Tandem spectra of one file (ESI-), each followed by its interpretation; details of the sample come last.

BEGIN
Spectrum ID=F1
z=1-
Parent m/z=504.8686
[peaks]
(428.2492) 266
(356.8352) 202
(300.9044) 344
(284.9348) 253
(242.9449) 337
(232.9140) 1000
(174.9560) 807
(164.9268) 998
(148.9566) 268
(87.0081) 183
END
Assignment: Likely inorganic or metal-containing ion. tR 919 s. Energy setting: 25.

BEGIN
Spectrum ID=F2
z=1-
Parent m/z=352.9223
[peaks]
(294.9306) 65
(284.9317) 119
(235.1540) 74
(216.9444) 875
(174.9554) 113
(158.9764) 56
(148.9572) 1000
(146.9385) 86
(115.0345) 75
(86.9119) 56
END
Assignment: Likely inorganic or metal-containing ion. tR 920 s. Energy setting: 25.

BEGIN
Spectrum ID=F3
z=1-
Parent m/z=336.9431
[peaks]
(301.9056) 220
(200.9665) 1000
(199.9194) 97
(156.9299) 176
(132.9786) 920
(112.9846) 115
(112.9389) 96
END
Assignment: Likely inorganic or metal-containing ion. tR 928 s. Energy setting: 25.

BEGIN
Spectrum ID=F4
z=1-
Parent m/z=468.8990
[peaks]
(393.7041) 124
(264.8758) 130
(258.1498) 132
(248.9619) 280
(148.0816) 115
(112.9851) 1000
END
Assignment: Reads as salt cluster ion (C7H3O10F6Na3K-). tR 920 s. Energy setting: 25.

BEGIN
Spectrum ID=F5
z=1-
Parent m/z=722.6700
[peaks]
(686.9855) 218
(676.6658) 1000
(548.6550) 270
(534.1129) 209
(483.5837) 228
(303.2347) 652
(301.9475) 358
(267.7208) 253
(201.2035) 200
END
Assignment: Best ion formula, uncertain: C45H88NO5-. tR 925 s. Energy setting: 25.

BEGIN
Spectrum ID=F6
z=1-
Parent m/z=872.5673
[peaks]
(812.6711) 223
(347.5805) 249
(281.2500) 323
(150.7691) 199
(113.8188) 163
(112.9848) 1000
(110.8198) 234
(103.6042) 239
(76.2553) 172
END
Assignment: Best ion formula, uncertain: C46H83NO12P-. This scan alone may not settle the call. Some main peaks are unassigned, so the spectrum may be mixed. tR 928 s. Energy setting: 25.

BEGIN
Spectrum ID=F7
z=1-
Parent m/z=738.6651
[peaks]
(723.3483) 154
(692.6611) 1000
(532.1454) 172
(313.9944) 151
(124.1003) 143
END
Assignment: Best ion formula, uncertain: C45H88NO6-. tR 935 s. Energy setting: 25.

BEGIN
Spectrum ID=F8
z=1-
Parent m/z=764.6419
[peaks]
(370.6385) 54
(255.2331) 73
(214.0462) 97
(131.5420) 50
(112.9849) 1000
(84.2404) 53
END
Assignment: Ion formula C44H85F3NO5-; adduct and structure open. This ion alone may not settle the call. tR 925 s. Energy setting: 25.

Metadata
Organism: Homo sapiens
Instrument: ABI Sciex 6600 TripleTOF
Genotype: circLARP2 knockout
Material: Cultured cells
Strain: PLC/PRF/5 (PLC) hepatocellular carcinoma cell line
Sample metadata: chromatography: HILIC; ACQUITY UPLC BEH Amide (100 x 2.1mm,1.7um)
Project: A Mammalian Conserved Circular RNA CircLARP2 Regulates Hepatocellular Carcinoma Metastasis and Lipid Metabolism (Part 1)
